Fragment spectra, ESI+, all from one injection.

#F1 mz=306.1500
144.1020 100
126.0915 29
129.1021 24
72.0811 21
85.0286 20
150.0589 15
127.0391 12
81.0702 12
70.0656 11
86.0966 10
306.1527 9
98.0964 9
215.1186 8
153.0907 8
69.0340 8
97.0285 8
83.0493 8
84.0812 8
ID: Low-mass fragments fit 144.1020 C7H14NO2+, 127.0391 C6H7O3+, 126.0915 C7H12NO+, 98.0964 C6H12N+, 97.0285 C5H5O2+, 86.0966 C5H12N+, 85.0286 C4H5O2+, 84.0812 C5H10N+, 83.0493 C5H7O+, 81.0702 C6H9+, 72.0811 C4H10N+, 70.0656 C4H8N+, 69.0340 C4H5O+. Candidate ion formulas, none certain: C20H20NO2+, score 0.13. tR 1.0 min.

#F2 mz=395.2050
128.1071 100 [C7H14NO+]
275.1600 42 [C12H23N2O5+ (C4H8O4 lost)]
86.0966 37 [C5H12N+]
233.1501 16 [C10H21N2O4+ (C6H10O5 lost)]
257.1491 10 [C12H21N2O4+ (C4H10O5 lost)]
311.1591 10 [C15H23N2O5+ (CH8O4 lost)]
116.0707 7 [C5H10NO2+]
229.1544 6 [C11H21N2O3+ (C5H10O6 lost)]
85.0287 5 [C4H5O2+]
215.1388 5 [C10H19N2O3+ (C6H12O6 lost)]
74.0603 5 [C3H8NO+]
120.0655 5 [C4H10NO3+]
162.0764 5 [C6H12NO4+]
164.1074 4 [C10H14NO+]
132.1022 4 [C6H14NO2+]
ID: Tentative composition C16H31N2O9+. Confidence 0.64. tR 1.1 min.

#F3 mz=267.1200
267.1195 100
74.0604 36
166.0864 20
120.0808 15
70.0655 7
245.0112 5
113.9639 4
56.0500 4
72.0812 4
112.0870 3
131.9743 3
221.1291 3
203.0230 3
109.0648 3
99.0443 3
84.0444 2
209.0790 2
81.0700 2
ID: Low-mass fragments fit 120.0808 C8H10N+, 112.0870 C5H10N3+, 99.0443 C5H7O2+, 84.0444 C4H6NO+, 81.0700 C6H9+, 74.0604 C3H8NO+, 72.0812 C4H10N+, 70.0655 C4H8N+, 56.0500 C3H6N+. Commonly read as 120.0808 (phenylalanine immonium), 70.0655 (proline immonium), though other structures fit. Candidate ion formulas, none certain: C10H15N6O3+, score 0.24. tR 1.1 min.

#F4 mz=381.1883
219.1341 100 [C9H19N2O4+ (C6H10O5 lost)]
132.1019 92 [C6H14NO2+]
243.1341 66 [C11H19N2O4+ (C4H10O5 lost)]
102.0551 65 [C4H8NO2+]
261.1443 60 [C11H21N2O5+ (C4H8O4 lost)]
173.1285 58 [C8H17N2O2+]
86.0966 55 [C5H12N+]
197.1285 54 [C10H17N2O2+ (C5H12O7 lost)]
60.0449 34 [C2H6NO+]
297.1436 31 [C14H21N2O5+ (CH8O4 lost)]
85.0285 27 [C4H5O2+]
84.0445 20 [C4H6NO+]
201.1238 19 [C9H17N2O3+ (C6H12O6 lost)]
223.0919 18 [C7H15N2O6+ (C8H14O3 lost)]
215.1392 13 [C10H19N2O3+ (C5H10O6 lost)]
74.0604 13 [C3H8NO+]
120.0809 13 [C8H10N+]
181.0833 11
ID: C15H29N2O9+; most likely C15H28N2O9 as [M+H]+. No structure assigned. Confidence 0.87. tR 1.1 min.

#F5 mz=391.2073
149.0235 100 [C8H5O3+]
355.1867 42 [C17H27N2O6+ (2 H2O lost)]
307.1648 42 [C16H23N2O4+ (CH8O4 lost)]
230.1387 41 [C11H20NO4+ (C6H11NO4 lost)]
116.0707 17 [C5H10NO2+]
71.0859 15 [C5H11+]
373.1974 11 [C17H29N2O7+ (H2O lost)]
86.0965 10 [C5H12N+]
164.1071 10 [C10H14NO+]
167.0337 10 [C8H7O4+]
229.1545 10 [C11H21N2O3+ (C6H10O5 lost)]
57.0704 8 [C4H9+]
212.1286 8 [C11H18NO3+ (C6H13NO5 lost)]
129.1025 7 [C6H13N2O+]
84.0811 6 [C5H10N+]
128.0708 5 [C6H10NO2+]
ID: Tentative composition C17H31N2O8+. The call may need more than this one scan. Confidence 0.64. tR 1.1 min.

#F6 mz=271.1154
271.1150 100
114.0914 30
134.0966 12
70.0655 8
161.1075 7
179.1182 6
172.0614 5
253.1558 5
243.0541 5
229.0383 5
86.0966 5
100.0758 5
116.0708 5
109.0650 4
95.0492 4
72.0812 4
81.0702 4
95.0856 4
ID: Low-mass fragments fit 161.1075 C10H13N2+, 134.0966 C9H12N+, 116.0708 C5H10NO2+, 114.0914 C6H12NO+, 109.0650 C7H9O+, 100.0758 C5H10NO+, 95.0856 C7H11+, 95.0492 C6H7O+, 86.0966 C5H12N+, 81.0702 C6H9+, 72.0812 C4H10N+, 70.0655 C4H8N+. Commonly read as 86.0966 (leucine or isoleucine immonium), 70.0655 (proline immonium), though other structures fit. tR 1.1 min.

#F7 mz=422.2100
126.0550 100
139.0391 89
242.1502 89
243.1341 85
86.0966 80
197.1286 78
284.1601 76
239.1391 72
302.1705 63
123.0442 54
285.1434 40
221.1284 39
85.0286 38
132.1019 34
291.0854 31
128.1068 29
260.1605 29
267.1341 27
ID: Low-mass fragments fit 139.0391 C7H7O3+, 132.1019 C6H14NO2+, 126.0550 C6H8NO2+, 123.0442 C7H7O2+, 86.0966 C5H12N+, 85.0286 C4H5O2+. Commonly read as 86.0966 (leucine or isoleucine immonium), though other structures fit. Candidate ion formulas, none certain: C21H32N3O4S+, score 0.37. tR 1.1 min.

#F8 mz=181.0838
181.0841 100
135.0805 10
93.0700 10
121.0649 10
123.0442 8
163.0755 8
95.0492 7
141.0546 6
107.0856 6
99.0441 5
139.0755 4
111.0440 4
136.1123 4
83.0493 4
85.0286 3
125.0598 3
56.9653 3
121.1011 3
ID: Low-mass fragments fit 125.0598 C7H9O2+, 123.0442 C7H7O2+, 99.0441 C5H7O2+, 85.0286 C4H5O2+, 83.0493 C5H7O+. tR 1.1 min.

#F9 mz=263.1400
86.0966 100 [C5H12N+ (C9H7NO3 lost)]
70.0655 78 [C4H8N+ (C10H11NO3 lost)]
112.0870 39
263.1415 20 [C14H19N2O3+ (precursor)]
150.0585 14
209.1180 5 [C12H17O3+ (C2H2N2 lost)]
151.0754 5 [C9H11O2+ (C5H8N2O lost)]
127.0752 5 [C7H11O2+ (C7H8N2O lost)]
69.0704 4 [C5H9+ (C9H10N2O3 lost)]
217.0751 4
ID: Tentative composition C14H19N2O3+. Possibly formed in the source. Confidence 0.70. tR 1.1 min.

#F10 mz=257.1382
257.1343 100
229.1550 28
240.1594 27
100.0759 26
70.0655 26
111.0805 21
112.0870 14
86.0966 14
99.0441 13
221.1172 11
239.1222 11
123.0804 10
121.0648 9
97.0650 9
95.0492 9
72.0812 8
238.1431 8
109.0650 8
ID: Precursor loses 2 H2O to 221.1172, C6H10O4 to 111.0805. Low-mass fragments fit 121.0648 C8H9O+, 112.0870 C5H10N3+, 111.0805 C7H11O+, 109.0650 C7H9O+, 100.0759 C5H10NO+, 99.0441 C5H7O2+, 97.0650 C6H9O+, 95.0492 C6H7O+, 86.0966 C5H12N+, 72.0812 C4H10N+, 70.0655 C4H8N+. Commonly read as 86.0966 (leucine or isoleucine immonium), 70.0655 (proline immonium), though other structures fit. tR 1.1 min.

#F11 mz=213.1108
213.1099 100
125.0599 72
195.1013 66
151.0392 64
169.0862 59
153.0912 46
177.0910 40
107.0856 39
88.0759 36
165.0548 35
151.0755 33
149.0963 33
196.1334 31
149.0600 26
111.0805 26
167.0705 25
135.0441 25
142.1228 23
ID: Precursor loses H2O to 195.1013, 2 H2O to 177.0910. Low-mass fragments fit 149.0963 C10H13O+, 125.0599 C7H9O2+, 111.0805 C7H11O+, 107.0856 C8H11+, 88.0759 C4H10NO+. tR 1.1 min.

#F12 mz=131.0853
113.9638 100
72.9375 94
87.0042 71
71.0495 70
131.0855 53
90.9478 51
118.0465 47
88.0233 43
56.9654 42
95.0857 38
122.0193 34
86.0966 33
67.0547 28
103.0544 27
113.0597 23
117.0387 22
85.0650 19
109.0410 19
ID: Precursor loses C2H4 to 103.0544. Low-mass fragments fit 103.0544 C8H7+, 67.0547 C5H7+. tR 1.1 min.

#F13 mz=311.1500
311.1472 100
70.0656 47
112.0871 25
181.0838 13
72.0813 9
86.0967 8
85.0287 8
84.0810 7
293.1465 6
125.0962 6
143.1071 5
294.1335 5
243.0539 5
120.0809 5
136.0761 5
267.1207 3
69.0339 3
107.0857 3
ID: Candidate ion formulas, none certain: C17H19N4O2+, score 0.54. Top candidate: [M+H]+ of C17H18N4O2. Under C17H19N4O2+: assigned ions: 136.0761 C8H10NO+, 120.0809 C8H10N+, 112.0871 C5H10N3+, 107.0857 C8H11+, 86.0967 C5H12N+, 85.0287 C4H5O2+, 84.0810 C5H10N+, 72.0813 C4H10N+, 70.0656 C4H8N+, 69.0339 C4H5O+. tR 1.1 min.

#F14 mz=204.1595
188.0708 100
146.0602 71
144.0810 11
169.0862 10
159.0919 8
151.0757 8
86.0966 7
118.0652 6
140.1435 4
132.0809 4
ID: Composition C10H22NO3+; not identified further. A better scan would help confirm this. Much of the strong signal is not assigned to this ion. tR 1.1 min.

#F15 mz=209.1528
187.0086 100
163.0280 87
123.0806 82
155.1069 73 [C9H15O2+ (C4H6 lost)]
151.0756 72 [C9H11O2+ (C4H10 lost)]
109.0649 71 [C7H9O+ (C6H12O lost)]
151.1120 64 [C10H15O+ (C3H6O lost)]
149.0959 61 [C10H13O+ (C3H8O lost)]
96.0445 61
71.0495 60 [C4H7O+ (C9H14O lost)]
190.1225 57
93.0700 50 [C7H9+ (C6H12O2 lost)]
107.0858 48 [C8H11+ (C5H10O2 lost)]
149.1073 44
95.0493 43 [C6H7O+ (C7H14O lost)]
192.1017 43
121.0650 36 [C8H9O+ (C5H12O lost)]
149.0602 36
ID: C13H21O2+; most likely C13H20O2 as [M+H]+. No structure assigned. Confidence 0.94. tR 1.1 min.
Ranked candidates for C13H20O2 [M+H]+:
  0.08 CC(=O)C=CC12OC1(C)CCCC2(C)C
  0.06 hydroxy-beta-ionone, CC(=O)C=CC1=C(C)CC(O)CC1(C)C
  0.86 not listed

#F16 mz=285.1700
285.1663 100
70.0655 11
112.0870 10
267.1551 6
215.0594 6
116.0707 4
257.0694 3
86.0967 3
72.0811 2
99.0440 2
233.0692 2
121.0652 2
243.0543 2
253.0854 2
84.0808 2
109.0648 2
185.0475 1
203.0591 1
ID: Low-mass fragments fit 121.0652 C8H9O+, 112.0870 C5H10N3+, 109.0648 C7H9O+, 86.0967 C5H12N+, 84.0808 C5H10N+, 72.0811 C4H10N+, 70.0655 C4H8N+. Commonly read as 86.0967 (leucine or isoleucine immonium), 70.0655 (proline immonium), though other structures fit. tR 1.1 min.

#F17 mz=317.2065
84.0810 100 [C5H10N+]
141.0911 38 [C8H13O2+ (C7H16N2O3 lost)]
155.1181 36 [C8H15N2O+ (C7H14O4 lost)]
130.0864 36 [C6H12NO2+ (C9H17NO3 lost)]
317.2080 30 [C15H29N2O5+ (precursor)]
128.0707 27 [C6H10NO2+ (C9H19NO3 lost)]
142.0863 25 [C7H12NO2+ (C8H17NO3 lost)]
147.1129 23 [C6H15N2O2+ (C9H14O3 lost)]
186.0762 23 [C8H12NO4+ (C7H17NO lost)]
86.0966 21 [C5H12N+]
97.0649 16 [C6H9O+]
116.0707 15 [C5H10NO2+]
203.1028 14 [C8H15N2O4+ (C7H14O lost)]
138.0914 13 [C8H12NO+ (C7H17NO4 lost)]
70.0655 10 [C4H8N+]
126.0915 10 [C7H12NO+ (C8H17NO4 lost)]
197.1286 9 [C10H17N2O2+ (C5H12O3 lost)]
72.0812 9 [C4H10N+]
ID: Tentative composition C15H29N2O5+. Confidence 0.51. tR 1.2 min.
Ranked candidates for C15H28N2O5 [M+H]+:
  0.09 9-[[(1S)-5-amino-1-carboxypentyl]amino]-9-oxononanoic acid, NCCCCC(NC(=O)CCCCCCCC(=O)O)C(=O)O (in silico)
  0.04 9-[[(5S)-5-amino-5-carboxypentyl]amino]-9-oxononanoic acid, NC(CCCCNC(=O)CCCCCCCC(=O)O)C(=O)O
  0.87 not listed

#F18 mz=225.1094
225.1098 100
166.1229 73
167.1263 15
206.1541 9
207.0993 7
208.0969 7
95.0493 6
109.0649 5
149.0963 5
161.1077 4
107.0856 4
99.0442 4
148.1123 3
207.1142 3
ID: Tentative composition C10H18NaO4+. tR 1.2 min.

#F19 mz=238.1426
238.1433 100 [C13H20NO3+ (precursor)]
166.0865 34 [C9H12NO2+ (C4H8O lost)]
120.0809 28 [C8H10N+ (C5H10O3 lost)]
142.0500 28 [C6H8NO3+ (C7H12 lost)]
215.0596 16
114.0552 11 [C5H8NO2+ (C8H12O lost)]
196.1445 9
72.0811 8 [C4H10N+ (C9H10O3 lost)]
221.1304 7
220.1312 7
233.0696 7
220.0969 6
95.0491 6 [C6H7O+ (C7H13NO2 lost)]
192.0657 6
70.0654 6 [C4H8N+ (C9H12O3 lost)]
99.0443 6 [C5H7O2+ (C8H13NO lost)]
124.0761 6 [C7H10NO+ (C6H10O2 lost)]
167.0911 5
ID: C13H20NO3+; most likely C13H19NO3 as [M+H]+. No structure assigned. A better scan would help confirm this. Confidence 0.70. tR 1.2 min.

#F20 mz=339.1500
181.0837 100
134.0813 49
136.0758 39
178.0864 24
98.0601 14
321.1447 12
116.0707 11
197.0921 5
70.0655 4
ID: Low-mass fragments fit 136.0758 C8H10NO+, 134.0813 C5H12NO3+, 116.0707 C5H10NO2+, 98.0601 C5H8NO+. Commonly read as 136.0758 (tyrosine immonium), though other structures fit. tR 1.2 min.

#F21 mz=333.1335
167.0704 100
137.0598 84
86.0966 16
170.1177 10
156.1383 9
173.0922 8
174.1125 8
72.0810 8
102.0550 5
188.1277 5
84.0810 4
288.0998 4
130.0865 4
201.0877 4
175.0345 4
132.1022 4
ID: Possibly a dimer of the ion at 167.0704. Low-mass fragments fit 173.0922 C7H13N2O3+, 170.1177 C9H16NO2+, 156.1383 C9H18NO+, 102.0550 C4H8NO2+, 86.0966 C5H12N+, 72.0810 C4H10N+. Commonly read as 86.0966 (leucine or isoleucine immonium), though other structures fit. Candidate ion formulas, none certain: C10H27N2O6P2+, score 0.36. tR 1.2 min.

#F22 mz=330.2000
116.0707 100 [C5H10NO2+]
86.0966 57 [C5H12N+]
187.1441 52 [C9H19N2O2+ (C6H9NO3 lost)]
70.0655 43 [C4H8N+]
72.0812 23 [C4H10N+]
215.1393 20 [C10H19N2O3+ (C5H9NO2 lost)]
130.1227 14 [C7H16NO+]
84.0810 13 [C5H10N+]
142.1227 13 [C8H16NO+ (C7H12N2O4 lost)]
151.0394 12 [C8H7O3+ (C7H21N3O2 lost)]
74.0605 11 [C3H8NO+]
313.1764 11 [C15H25N2O5+ (NH3 lost)]
217.1187 10 [C9H17N2O4+ (C6H11NO lost)]
183.1495 6 [C10H19N2O+ (C5H9NO4 lost)]
215.0592 5
277.1553 5 [C15H21N2O3+ (2 H2O + NH3 lost)]
121.0648 5 [C8H9O+]
188.1283 5 [C9H18NO3+ (C6H10N2O2 lost)]
ID: C15H28N3O5+; most likely C15H27N3O5 as [M+H]+. No structure assigned. Confidence 0.95. tR 1.2 min.
Ranked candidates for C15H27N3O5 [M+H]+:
  0.17 Thr-Ile-Pro, CCC(C)C(NC(=O)C(N)C(C)O)C(=O)N1CCCC1C(=O)O
  0.09 Thr-Leu-Pro, CC(C)CC(NC(=O)C(N)C(C)O)C(=O)N1CCCC1C(=O)O
  0.74 not listed

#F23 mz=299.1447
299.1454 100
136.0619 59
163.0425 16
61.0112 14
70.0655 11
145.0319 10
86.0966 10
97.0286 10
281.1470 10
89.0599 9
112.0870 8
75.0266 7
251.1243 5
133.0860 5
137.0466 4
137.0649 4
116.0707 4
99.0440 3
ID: Low-mass fragments fit 136.0619 C5H6N5+, 116.0707 C5H10NO2+, 112.0870 C5H10N3+, 97.0286 C5H5O2+, 89.0599 C4H9O2+, 86.0966 C5H12N+, 70.0655 C4H8N+. Commonly read as 136.0619 (protonated adenine), 86.0966 (leucine or isoleucine immonium), 70.0655 (proline immonium), though other structures fit. tR 1.2 min.

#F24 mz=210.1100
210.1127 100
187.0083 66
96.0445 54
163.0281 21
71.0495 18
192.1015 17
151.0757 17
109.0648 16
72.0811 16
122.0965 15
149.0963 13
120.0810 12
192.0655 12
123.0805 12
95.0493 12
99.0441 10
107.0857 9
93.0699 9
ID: Low-mass fragments fit 99.0441 C5H7O2+, 72.0811 C4H10N+, 71.0495 C4H7O+. tR 1.2 min.

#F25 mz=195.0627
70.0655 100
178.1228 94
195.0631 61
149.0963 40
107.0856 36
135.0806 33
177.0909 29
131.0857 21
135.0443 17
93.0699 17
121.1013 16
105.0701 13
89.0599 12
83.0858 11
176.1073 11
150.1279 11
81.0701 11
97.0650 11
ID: Low-mass fragments fit 97.0650 C6H9O+, 93.0699 C7H9+, 89.0599 C4H9O2+, 83.0858 C6H11+, 81.0701 C6H9+. tR 1.2 min.

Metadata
Source: Homo sapiens
Mass spectrometer: Q Exactive
Study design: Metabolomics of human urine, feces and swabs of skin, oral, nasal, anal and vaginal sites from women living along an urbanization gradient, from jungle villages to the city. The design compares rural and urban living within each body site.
Clinical group: healthy
Extract: ethanol-water (9:1)
Method: C18 positive ESI, Q Exactive
Material: feces
Project: Amerindians UrbanizationGradient
Tags: feces, urine, skin, urban
MassIVE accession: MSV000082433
